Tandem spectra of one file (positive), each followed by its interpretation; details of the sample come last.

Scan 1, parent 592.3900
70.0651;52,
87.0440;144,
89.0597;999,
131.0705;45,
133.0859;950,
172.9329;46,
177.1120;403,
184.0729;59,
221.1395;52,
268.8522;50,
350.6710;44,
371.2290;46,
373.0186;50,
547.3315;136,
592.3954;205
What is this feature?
Likely formula C26H54O13 ([M+NH4]+, ion C26H58NO13+). Likely class: Organooxygen compounds. Estimated probability 0.76. Retention time: 9.9 min.
Peaks: 592.3954: C26H58NO13+ precursor; 547.3315: C24H51O13+ loss of C2H7N; 177.1120: C8H17O4+; 133.0859: C6H13O3+; 131.0705: C6H11O3+; 89.0597: C4H9O2+; 87.0440: C4H7O2+
Structure candidates for C26H54O13 [M+NH4]+, most likely first: CCOCCOCCOCCOCCOCCOCCOCCOCCOCCOCCOCCOCCO: 0.43; OCCOCCOCCOCCOCCOCCCCOCCOCCOCCOCCOCCOCCO: 0.05; none of these: 0.52

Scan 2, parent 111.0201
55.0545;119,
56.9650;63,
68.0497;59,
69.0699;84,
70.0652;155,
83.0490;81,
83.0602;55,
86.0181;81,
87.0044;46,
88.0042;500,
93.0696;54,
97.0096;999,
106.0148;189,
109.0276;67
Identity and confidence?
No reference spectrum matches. No confident formula. Retention time: 9.9 min.

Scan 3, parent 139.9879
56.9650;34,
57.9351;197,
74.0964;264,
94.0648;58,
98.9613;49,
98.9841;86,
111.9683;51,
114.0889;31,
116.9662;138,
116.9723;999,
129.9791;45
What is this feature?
Likely inorganic or metal-containing ion. Estimated probability 0.80. Retention time: 9.9 min.

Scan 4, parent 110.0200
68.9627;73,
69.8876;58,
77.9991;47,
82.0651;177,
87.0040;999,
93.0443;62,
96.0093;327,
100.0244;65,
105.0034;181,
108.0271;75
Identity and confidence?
Reads as magnesium adduct ion (MgC2H4N3O+). Estimated probability 0.92. Retention time: 10.0 min.

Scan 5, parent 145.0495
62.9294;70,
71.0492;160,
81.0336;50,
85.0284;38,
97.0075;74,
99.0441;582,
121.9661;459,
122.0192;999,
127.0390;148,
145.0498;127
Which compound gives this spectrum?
Composition C6H9O4+; not identified further. Much of the strong signal is not assigned to this ion. Retention time: 10.0 min.

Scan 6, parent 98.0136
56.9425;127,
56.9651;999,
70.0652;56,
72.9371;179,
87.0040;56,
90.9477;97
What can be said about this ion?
Likely inorganic or metal-containing ion. Estimated probability 0.80. Retention time: 10.0 min.

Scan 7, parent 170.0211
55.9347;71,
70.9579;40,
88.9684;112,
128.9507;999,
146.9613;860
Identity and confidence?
Likely inorganic or metal-containing ion. Estimated probability 0.80. Retention time: 10.0 min.

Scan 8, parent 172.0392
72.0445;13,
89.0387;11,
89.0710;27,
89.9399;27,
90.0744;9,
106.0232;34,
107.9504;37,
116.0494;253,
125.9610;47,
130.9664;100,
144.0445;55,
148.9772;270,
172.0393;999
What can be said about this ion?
Composition C10H6NO2+; not identified further. Another ion of the same compound would help confirm this. Retention time: 10.0 min.

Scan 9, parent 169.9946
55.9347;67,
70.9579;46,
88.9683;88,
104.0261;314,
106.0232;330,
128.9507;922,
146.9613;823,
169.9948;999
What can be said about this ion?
Likely inorganic or metal-containing ion. Estimated probability 0.80. Retention time: 10.1 min.

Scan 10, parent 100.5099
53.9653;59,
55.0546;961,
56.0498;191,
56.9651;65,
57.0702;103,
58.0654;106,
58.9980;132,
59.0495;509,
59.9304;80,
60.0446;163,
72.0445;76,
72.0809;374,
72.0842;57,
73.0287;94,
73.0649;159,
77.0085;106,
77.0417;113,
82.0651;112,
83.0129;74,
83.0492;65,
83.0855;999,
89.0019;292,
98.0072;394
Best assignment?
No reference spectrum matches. No confident formula. Retention time: 10.1 min.

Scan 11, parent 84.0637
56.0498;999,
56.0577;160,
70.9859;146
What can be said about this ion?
Likely formula C4H6N2 ([M+H]+, ion C4H7N2+). What was isolated is the M+1 isotope of that ion. Estimated probability 0.75. Retention time: 10.1 min.

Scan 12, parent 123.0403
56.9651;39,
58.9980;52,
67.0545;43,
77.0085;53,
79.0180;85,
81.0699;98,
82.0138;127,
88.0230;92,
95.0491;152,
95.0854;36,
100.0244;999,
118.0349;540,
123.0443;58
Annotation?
Reads as magnesium adduct ion (MgC4H7N2O+). Estimated probability 0.92. Retention time: 10.1 min.

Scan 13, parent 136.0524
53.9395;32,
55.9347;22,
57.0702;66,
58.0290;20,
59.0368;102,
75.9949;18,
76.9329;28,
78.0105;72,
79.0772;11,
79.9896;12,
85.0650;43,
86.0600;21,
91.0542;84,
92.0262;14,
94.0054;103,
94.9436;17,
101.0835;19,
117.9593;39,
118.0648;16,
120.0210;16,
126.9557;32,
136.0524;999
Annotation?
[M+H]+ of C5H10ClNO, probably N-chloro-3-methylbutanamide, CC(C)CC(=O)NCl. Estimated probability 0.74. Retention time: 10.1 min.
Peaks: 136.0524: C5H11ClNO+ precursor; 120.0210: C4H7ClNO+ loss of CH4; 94.0054: C2H5ClNO+ loss of C3H6; 92.0262: C3H7ClN+ loss of C2H4O; 86.0600: C4H8NO+ loss of CH3Cl; 85.0650: C5H9O+ loss of H2ClN; 79.9896: CH3ClNO+ loss of C4H8; 78.0105: C2H5ClN+ loss of C3H6O; 75.9949: C2H3ClN+ loss of C3H8O; 58.0290: C2H4NO+ loss of C3H7Cl; 57.0702: C4H9+ loss of CH2ClNO
Structure candidates for C5H10ClNO [M+H]+, most likely first: N-chloro-3-methylbutanamide, CC(C)CC(=O)NCl: 0.74; none of these: 0.26

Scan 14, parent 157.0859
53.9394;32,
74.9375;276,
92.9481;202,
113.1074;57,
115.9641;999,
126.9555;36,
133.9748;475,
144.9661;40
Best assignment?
Likely inorganic or metal-containing ion. Estimated probability 0.80. Retention time: 10.2 min.

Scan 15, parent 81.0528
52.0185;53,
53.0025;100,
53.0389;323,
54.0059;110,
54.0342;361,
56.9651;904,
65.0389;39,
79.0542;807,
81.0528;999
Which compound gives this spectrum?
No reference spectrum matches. No confident formula. Retention time: 10.2 min.

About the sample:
Species: Homo sapiens
Preparation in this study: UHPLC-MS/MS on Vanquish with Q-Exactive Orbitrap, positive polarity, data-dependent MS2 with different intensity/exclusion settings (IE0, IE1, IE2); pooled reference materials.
This injection: material: plasma; method: LC-MS/MS positive, data-dependent MS2 setting IE1
Title: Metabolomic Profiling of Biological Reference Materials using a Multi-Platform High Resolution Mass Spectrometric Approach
Tags: Metabolomics, Biofluid
